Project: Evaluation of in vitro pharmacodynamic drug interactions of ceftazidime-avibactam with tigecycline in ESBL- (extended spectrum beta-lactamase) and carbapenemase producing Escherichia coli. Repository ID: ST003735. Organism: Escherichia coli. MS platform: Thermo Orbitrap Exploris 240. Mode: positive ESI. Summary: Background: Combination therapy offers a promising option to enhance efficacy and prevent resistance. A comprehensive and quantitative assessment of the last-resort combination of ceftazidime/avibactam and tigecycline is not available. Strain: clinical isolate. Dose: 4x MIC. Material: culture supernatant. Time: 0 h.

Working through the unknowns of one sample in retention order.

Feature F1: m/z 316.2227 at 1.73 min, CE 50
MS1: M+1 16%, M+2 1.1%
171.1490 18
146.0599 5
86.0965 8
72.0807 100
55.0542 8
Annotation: [M+H]+ of C15H29N3O4; probably CC(C)C(N)C(=O)NC(C(=O)NC(C(=O)O)C(C)C)C(C)C or a near isomer. Class: Polypeptides.
Peak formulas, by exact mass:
55.0542: C4H7+
72.0807: C4H10N+
86.0965: C5H12N+
146.0599: C9H8NO+ (loss of C6H22N2O3)
171.1490: C9H19N2O+ (loss of C6H11NO3)
Candidates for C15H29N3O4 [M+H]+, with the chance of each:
CC(C)C(N)C(=O)NC(C(=O)NC(C(=O)O)C(C)C)C(C)C 0.77
none of these 0.23

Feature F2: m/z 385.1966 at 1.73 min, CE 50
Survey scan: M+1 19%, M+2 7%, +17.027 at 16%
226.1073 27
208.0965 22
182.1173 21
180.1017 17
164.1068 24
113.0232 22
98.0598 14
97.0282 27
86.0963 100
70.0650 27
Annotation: Precursor loses C8H13NO5 to 182.1173. Tentative formulas, best first: C18H29N2O7+ (100% of fragment height). Under C18H29N2O7+: peaks explained: 226.1073 C11H16NO4+, 208.0965 C11H14NO3+, 182.1173 C10H16NO2+, 180.1017 C10H14NO2+, 164.1068 C10H14NO+, 113.0232 C5H5O3+, 98.0598 C5H8NO+, 97.0282 C5H5O2+, 86.0963 C5H12N+, 70.0650 C4H8N+.

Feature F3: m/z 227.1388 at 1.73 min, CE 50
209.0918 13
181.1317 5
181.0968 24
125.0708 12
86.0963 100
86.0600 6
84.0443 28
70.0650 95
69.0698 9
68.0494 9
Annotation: Likely formula C11H18N2O3 ([M+H]+, ion C11H19N2O3+). Class: Carboxylic acids and derivatives. The spectrum may be mixed.
Peak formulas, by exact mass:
68.0494: C4H6N+ (loss of C7H13NO3)
69.0698: C5H9+ (loss of C6H10N2O3)
70.0650: C4H8N+ (loss of C7H11NO3)
84.0443: C4H6NO+ (loss of C7H13NO2)
86.0600: C4H8NO+ (loss of C7H11NO2)
86.0963: C5H12N+ (loss of C6H7NO3)
125.0708: C6H9N2O+ (loss of C5H10O2)
181.0968: C9H13N2O2+ (loss of C2H6O)
Candidates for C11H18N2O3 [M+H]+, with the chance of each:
CCC(C)C1NC(=O)C2C(O)CCN2C1=O 0.08
CCC(C)C1NC(=O)C2CCC(O)N2C1=O 0.05
cyclo(2-Hydroxy-Pro-Leu), CC(C)CC1NC(=O)C2(O)CCCN2C1=O 0.04
Staphyloamide A, CCC(C)C1NC(=O)C2(O)CCCN2C1=O 0.04
CC(C)CC1NC(=O)C2C(O)CCN2C1=O 0.03
none of these 0.76

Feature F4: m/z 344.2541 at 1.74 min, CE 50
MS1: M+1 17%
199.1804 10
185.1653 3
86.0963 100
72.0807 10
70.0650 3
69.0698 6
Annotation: [M+H]+ of C17H33N3O4; a weak lead is Leu-Ile-Val, CCC(C)C(NC(=O)C(N)CC(C)C)C(=O)NC(C(=O)O)C(C)C or something close to it.
Peak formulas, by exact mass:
69.0698: C5H9+
72.0807: C4H10N+
86.0963: C5H12N+
199.1804: C11H23N2O+ (loss of C6H11NO3)
Candidates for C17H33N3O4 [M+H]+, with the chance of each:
Ile-Ile-Val, CCC(C)C(N)C(=O)NC(C(=O)NC(C(=O)O)C(C)C)C(C)CC 0.18
Leu-Ile-Val, CCC(C)C(NC(=O)C(N)CC(C)C)C(=O)NC(C(=O)O)C(C)C 0.07
Ile-Leu-Val, CCC(C)C(N)C(=O)NC(CC(C)C)C(=O)NC(C(=O)O)C(C)C 0.07
Leu-Leu-Val, CC(C)CC(N)C(=O)NC(CC(C)C)C(=O)NC(C(=O)O)C(C)C 0.05
none of these 0.63

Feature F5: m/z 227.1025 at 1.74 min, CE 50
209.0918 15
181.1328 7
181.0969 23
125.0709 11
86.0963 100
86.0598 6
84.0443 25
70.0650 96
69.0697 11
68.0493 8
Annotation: [M+H]+ of C10H14N2O4; a weak lead is Cyclo(Pro-Glu), O=C(O)CCC1NC(=O)C2CCCN2C1=O or something close to it. Class: Carboxylic acids and derivatives. The spectrum may be mixed.
Peak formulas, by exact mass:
68.0493: C4H6N+ (loss of C6H9NO4)
69.0697: C5H9+ (loss of C5H6N2O4)
70.0650: C4H8N+ (loss of C6H7NO4)
84.0443: C4H6NO+ (loss of C6H9NO3)
86.0598: C4H8NO+ (loss of C6H7NO3)
86.0963: C5H12N+ (loss of C5H3NO4)
125.0709: C6H9N2O+ (loss of C4H6O3)
181.0969: C9H13N2O2+ (loss of CH2O2)
209.0918: C10H13N2O3+ (loss of H2O)
Candidates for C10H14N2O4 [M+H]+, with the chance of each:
Cyclo(Pro-Glu), O=C(O)CCC1NC(=O)C2CCCN2C1=O 0.59
CC(C(=O)O)N1CC(=O)N2CCCC2C1=O 0.04
none of these 0.37

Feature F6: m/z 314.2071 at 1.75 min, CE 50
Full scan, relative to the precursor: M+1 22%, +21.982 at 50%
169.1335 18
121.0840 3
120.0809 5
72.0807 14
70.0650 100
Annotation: [M+H]+ of C15H27N3O4; a weak lead is Pro-Val-Val, CC(C)C(NC(=O)C(NC(=O)C1CCCN1)C(C)C)C(=O)O or something close to it.
Peak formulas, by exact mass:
70.0650: C4H8N+
72.0807: C4H10N+
120.0809: C8H10N+ (loss of C7H18N2O4)
169.1335: C9H17N2O+ (loss of C6H11NO3)
Candidates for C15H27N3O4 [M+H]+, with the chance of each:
Pro-Val-Val, CC(C)C(NC(=O)C(NC(=O)C1CCCN1)C(C)C)C(=O)O 0.67
none of these 0.33

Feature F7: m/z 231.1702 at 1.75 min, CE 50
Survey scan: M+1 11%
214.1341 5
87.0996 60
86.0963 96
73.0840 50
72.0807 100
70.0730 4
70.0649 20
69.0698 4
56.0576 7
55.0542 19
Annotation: Likely formula C11H22N2O3 ([M+H]+, ion C11H23N2O3+).
Peak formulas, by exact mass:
55.0542: C4H7+ (loss of C7H16N2O3)
69.0698: C5H9+ (loss of C6H14N2O3)
70.0649: C4H8N+ (loss of C7H15NO3)
72.0807: C4H10N+ (loss of C7H13NO3)
86.0963: C5H12N+ (loss of C6H11NO3)
Candidates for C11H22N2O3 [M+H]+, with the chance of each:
Valylleucine, CC(C)CC(NC(=O)C(N)C(C)C)C(=O)O 0.13
ValylIsoleucine, CCC(C)C(NC(=O)C(N)C(C)C)C(=O)O 0.09
none of these 0.78

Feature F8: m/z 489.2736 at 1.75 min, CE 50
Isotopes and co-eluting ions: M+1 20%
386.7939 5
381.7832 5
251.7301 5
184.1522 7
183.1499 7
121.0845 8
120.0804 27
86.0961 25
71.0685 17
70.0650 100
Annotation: By mass alone: 120.0804 C8H10N+, 86.0961 C5H12N+, 70.0650 C4H8N+. Possible markers: 120.0804 (phenylalanine immonium), 86.0961 (leucine or isoleucine immonium), 70.0650 (proline immonium).
